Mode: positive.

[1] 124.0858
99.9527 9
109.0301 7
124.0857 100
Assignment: Tentative composition C6H10N3+. A better scan would help confirm this. RT 7.7 min.

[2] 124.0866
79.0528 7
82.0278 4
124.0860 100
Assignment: The ion is C6H10N3+. A better scan would help confirm this. RT 7.7 min.

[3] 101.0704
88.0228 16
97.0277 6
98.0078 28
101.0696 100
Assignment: Tentative composition C4H9N2O+. RT 7.9 min.

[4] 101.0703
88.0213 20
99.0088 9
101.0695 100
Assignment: The ion is C4H9N2O+. A better scan would help confirm this. RT 7.9 min.

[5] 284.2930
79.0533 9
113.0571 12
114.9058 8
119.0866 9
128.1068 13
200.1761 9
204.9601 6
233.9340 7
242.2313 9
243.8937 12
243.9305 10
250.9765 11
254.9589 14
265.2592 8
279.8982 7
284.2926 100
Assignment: Tentative composition C18H38NO+. A better scan would help confirm this. RT 7.9 min.

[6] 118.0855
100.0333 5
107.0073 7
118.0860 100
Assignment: The ion is C5H12NO2+. A better scan would help confirm this. RT 8.1 min.

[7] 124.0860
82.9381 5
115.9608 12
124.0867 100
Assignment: Tentative composition C6H10N3+. RT 8.2 min.

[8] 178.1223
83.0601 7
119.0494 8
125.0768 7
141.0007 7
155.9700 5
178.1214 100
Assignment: Tentative composition C11H16NO+. RT 8.5 min.

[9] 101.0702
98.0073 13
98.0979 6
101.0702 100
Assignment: The ion is C4H9N2O+. A better scan would help confirm this. RT 8.9 min.

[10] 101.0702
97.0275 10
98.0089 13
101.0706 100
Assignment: Tentative composition C4H9N2O+. A better scan would help confirm this. RT 9.0 min.

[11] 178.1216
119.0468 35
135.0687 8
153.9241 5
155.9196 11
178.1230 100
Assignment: Tentative composition C11H16NO+. RT 9.0 min.

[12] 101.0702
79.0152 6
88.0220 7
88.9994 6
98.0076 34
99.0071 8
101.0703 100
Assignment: Tentative composition C4H9N2O+. A better scan would help confirm this. RT 9.0 min.

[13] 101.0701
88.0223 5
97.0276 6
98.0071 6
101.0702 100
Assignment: Tentative composition C4H9N2O+. A better scan would help confirm this. RT 9.2 min.

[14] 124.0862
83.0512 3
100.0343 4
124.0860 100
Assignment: The ion is C6H10N3+. A better scan would help confirm this. RT 9.3 min.

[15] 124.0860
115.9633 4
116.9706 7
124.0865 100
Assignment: Tentative composition C6H10N3+. A better scan would help confirm this. RT 9.3 min.

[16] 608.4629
104.1039 8
124.9975 9
149.0564 4
184.0722 92 C5H15NO4P+
185.0697 5
258.1050 7
266.9942 4
281.0499 5
297.0714 4
297.0976 7
355.0533 4
361.0152 4
374.9484 4
385.2703 4 C18H42O6P+
407.7621 5
439.3743 4 C27H51O4+
450.0277 6
467.0493 4
486.4183 4
590.4519 5 C32H65NO6P+ loss of H2O
606.9357 7
608.4685 100 precursor
Assignment: A weak lead: LPC 24:0, C32H66NO7P, [M+H]+. Estimated probability 0.52. RT 9.3 min.

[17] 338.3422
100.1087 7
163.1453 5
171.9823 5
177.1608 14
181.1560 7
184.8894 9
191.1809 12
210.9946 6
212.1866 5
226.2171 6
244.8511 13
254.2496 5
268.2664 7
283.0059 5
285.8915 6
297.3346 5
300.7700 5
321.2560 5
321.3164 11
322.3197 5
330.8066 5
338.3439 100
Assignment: The ion is C22H44NO+. A better scan would help confirm this. RT 9.4 min.

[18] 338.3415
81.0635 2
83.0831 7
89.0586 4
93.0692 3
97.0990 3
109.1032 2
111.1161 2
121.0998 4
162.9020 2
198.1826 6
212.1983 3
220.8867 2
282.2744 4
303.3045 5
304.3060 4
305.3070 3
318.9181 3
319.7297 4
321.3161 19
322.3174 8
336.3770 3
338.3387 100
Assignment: Likely the lipid FA 22:1 amide (C22H43NO, [M+H]+). RT 9.4 min.

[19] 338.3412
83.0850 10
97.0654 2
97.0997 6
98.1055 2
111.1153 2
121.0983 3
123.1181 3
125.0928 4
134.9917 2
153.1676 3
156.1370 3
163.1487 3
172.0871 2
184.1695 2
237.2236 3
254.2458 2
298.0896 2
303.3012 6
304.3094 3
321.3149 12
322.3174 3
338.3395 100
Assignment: Likely the lipid FA 22:1 amide (C22H43NO, [M+H]+). RT 9.4 min.

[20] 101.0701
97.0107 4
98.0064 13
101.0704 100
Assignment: Tentative composition C4H9N2O+. A better scan would help confirm this. RT 9.6 min.

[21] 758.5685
86.0982 2
124.9988 4 C2H6O4P+
146.9784 3
184.0730 100 C5H15NO4P+
185.0747 12
233.1063 4
415.0458 3
420.6955 2
494.0203 2
550.4807 3
585.6691 2
633.5522 2
677.7360 2
755.5625 7
756.5709 8
758.5656 24 precursor
Assignment: A weak lead: PC 34:2, C42H80NO8P, [M+H]+. Estimated probability 0.51. RT 9.6 min.

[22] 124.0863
83.0589 3 C4H7N2+ loss of C2H3N
115.9634 3
124.0855 100 precursor
Assignment: Tentative composition C6H10N3+. A better scan would help confirm this. Estimated probability 0.76. RT 9.7 min.

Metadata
Sample origin: Mus musculus
MS platform: maXis
Study: CalTech murine model autism study
